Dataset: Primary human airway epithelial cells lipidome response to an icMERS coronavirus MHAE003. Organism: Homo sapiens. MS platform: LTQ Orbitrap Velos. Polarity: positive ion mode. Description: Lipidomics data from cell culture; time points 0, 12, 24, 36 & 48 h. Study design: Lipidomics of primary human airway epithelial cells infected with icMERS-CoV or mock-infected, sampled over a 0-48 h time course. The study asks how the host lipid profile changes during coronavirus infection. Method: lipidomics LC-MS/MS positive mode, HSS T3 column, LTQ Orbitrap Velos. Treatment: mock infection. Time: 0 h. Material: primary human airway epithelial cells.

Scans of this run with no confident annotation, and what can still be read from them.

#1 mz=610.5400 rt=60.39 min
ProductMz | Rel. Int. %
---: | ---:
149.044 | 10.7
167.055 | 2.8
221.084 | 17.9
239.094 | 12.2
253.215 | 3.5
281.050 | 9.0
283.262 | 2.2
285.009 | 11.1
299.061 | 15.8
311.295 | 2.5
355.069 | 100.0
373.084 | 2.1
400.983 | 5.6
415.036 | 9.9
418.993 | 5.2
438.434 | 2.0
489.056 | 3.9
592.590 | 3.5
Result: Reads as siloxane background ion.

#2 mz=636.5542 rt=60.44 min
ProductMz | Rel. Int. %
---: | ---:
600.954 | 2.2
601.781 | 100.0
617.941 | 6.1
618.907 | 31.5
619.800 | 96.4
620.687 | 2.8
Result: Ion formula C39H74NO5+; adduct and structure open. A better scan would help confirm this. Much of the strong signal is not assigned to this ion.

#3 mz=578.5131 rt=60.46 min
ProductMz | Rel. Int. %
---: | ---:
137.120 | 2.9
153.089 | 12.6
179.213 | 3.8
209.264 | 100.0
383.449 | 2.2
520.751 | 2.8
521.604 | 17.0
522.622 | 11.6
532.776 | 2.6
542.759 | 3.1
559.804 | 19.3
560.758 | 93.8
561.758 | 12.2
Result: Ion formula C36H68NO4+; adduct and structure open. A better scan would help confirm this.

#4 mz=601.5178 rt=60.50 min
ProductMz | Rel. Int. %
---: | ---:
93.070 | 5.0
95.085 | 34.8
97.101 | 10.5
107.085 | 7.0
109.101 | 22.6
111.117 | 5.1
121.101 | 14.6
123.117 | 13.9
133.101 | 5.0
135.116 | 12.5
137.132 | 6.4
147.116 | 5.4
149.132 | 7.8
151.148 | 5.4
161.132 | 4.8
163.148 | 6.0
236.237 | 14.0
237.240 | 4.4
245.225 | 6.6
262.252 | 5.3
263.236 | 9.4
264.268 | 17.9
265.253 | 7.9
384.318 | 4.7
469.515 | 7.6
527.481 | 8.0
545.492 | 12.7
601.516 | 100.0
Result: C39H69O4+; most likely C39H70O5 as [M+H-H2O]+. No structure assigned.
Peaks:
- 601.516 = C39H69O4+ (precursor)
- 545.492 = C36H65O3+ (loss of C3H4O)
- 527.481 = C36H63O2+ (loss of C3H6O2)
- 265.253 = C18H33O+
- 263.236 = C18H31O+
- 245.225 = C18H29+
- 163.148 = C12H19+
- 161.132 = C12H17+
- 151.148 = C11H19+
- 149.132 = C11H17+
- 147.116 = C11H15+
- 137.132 = C10H17+
- 135.116 = C10H15+
- 133.101 = C10H13+
- 123.117 = C9H15+
- 121.101 = C9H13+
- 111.117 = C8H15+
- 109.101 = C8H13+
- 107.085 = C8H11+
- 97.101 = C7H13+
- 95.085 = C7H11+
- 93.070 = C7H9+

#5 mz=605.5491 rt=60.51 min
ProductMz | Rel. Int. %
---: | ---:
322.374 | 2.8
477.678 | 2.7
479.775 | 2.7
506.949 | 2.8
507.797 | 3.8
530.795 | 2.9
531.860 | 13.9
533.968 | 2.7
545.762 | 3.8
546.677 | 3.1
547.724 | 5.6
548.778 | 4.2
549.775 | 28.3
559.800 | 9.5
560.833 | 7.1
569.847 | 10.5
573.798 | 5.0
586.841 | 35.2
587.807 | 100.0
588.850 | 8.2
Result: Ion formula C39H73O4+; adduct and structure open. A better scan would help confirm this.

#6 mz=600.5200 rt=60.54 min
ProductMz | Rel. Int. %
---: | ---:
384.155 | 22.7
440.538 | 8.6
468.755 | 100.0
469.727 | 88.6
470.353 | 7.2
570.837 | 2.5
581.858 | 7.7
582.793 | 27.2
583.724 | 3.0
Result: Ion formula C35H70NO6+; adduct and structure open. A better scan would help confirm this. Much of the strong signal is not assigned to this ion.

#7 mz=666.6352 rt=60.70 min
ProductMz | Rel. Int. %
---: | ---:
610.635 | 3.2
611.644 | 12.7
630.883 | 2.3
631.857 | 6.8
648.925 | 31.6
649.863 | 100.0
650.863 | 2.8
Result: Ion formula C42H84NO4+; adduct and structure open. A better scan would help confirm this. Much of the strong signal is not assigned to this ion.

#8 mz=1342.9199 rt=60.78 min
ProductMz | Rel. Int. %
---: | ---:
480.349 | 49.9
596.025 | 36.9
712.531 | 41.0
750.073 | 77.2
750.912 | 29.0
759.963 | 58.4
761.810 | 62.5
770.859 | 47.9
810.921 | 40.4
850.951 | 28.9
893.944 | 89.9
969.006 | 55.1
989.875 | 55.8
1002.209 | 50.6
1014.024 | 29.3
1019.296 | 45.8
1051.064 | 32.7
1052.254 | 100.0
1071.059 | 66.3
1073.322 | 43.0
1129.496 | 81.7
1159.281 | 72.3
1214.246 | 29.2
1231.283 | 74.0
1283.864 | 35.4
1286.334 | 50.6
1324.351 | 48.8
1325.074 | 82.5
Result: Best ion formula, uncertain: C84H130NO8P2+. Another ion of the same compound would help confirm this. Much of the strong signal is not assigned to this ion.

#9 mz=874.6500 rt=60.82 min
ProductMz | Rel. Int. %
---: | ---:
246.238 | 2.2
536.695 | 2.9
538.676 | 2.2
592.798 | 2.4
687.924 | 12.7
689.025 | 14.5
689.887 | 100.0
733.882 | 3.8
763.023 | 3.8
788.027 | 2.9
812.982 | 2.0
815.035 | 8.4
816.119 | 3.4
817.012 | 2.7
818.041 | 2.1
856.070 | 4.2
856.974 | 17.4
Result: Best ion formula, uncertain: C48H93NO10P+. A better scan would help confirm this. Much of the strong signal is not assigned to this ion.

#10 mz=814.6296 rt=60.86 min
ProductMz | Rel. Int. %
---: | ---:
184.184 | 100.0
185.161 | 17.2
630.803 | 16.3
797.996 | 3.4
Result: Best ion formula, uncertain: C46H89NO8P+. A better scan would help confirm this.

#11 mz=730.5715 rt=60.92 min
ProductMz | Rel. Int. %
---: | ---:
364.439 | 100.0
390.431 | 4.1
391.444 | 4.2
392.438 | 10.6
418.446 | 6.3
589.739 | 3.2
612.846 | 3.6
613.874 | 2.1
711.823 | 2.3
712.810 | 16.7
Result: Best ion formula, uncertain: C41H81NO7P+. Much of the strong signal is not assigned to this ion.

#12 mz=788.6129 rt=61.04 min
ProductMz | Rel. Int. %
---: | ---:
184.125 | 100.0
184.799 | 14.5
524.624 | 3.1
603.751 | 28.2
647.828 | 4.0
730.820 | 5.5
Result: C44H87NO8P+; most likely C44H86NO8P as [M+H]+. No structure assigned. Class: Glycerophospholipids.

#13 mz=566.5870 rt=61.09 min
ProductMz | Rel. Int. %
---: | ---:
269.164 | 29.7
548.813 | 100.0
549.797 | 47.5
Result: Reads as inorganic or metal-containing ion.

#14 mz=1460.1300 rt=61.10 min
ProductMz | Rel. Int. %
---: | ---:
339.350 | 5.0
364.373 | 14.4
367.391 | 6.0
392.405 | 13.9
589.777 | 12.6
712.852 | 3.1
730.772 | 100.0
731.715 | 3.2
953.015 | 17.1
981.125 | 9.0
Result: Ion formula C82H161N2O14P2+; adduct and structure open. Another ion of the same compound would help confirm this. Much of the strong signal is not assigned to this ion.

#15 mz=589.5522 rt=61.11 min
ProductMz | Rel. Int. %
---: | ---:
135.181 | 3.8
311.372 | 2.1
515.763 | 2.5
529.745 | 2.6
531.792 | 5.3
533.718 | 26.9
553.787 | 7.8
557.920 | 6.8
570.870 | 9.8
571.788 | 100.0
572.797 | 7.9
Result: Ion formula C39H73O3+; adduct and structure open. A better scan would help confirm this. Much of the strong signal is not assigned to this ion.

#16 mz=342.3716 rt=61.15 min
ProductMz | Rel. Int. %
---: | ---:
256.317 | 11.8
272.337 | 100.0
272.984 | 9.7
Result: Best ion formula, uncertain: C22H48NO+. Much of the strong signal is not assigned to this ion.

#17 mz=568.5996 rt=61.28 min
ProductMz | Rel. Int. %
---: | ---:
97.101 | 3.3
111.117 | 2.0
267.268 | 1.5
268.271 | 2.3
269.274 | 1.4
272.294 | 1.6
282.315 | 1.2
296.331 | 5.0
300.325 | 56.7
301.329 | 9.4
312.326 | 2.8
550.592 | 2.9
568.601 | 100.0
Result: Best ion formula, uncertain: C37H78NO2+. A better scan would help confirm this.
Peaks:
- 568.601 = C37H78NO2+ (precursor)
- 550.592 = C37H76NO+ (loss of H2O)
- 312.326 = C20H42NO+
- 300.325 = C19H42NO+
- 296.331 = C20H42N+
- 97.101 = C7H13+

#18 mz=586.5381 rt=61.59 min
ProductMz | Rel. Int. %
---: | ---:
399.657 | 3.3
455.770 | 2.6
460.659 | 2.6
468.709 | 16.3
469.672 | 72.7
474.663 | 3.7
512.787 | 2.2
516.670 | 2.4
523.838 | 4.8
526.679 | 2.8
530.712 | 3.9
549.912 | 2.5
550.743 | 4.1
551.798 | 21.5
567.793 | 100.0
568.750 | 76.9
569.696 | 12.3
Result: Best ion formula, uncertain: C35H72NO5+. A better scan would help confirm this. Much of the strong signal is not assigned to this ion.

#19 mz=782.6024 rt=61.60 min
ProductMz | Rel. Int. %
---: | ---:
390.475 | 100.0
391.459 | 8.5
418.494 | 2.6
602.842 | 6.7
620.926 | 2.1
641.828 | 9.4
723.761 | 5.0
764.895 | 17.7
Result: Best ion formula, uncertain: C45H85NO7P+. Much of the strong signal is not assigned to this ion.
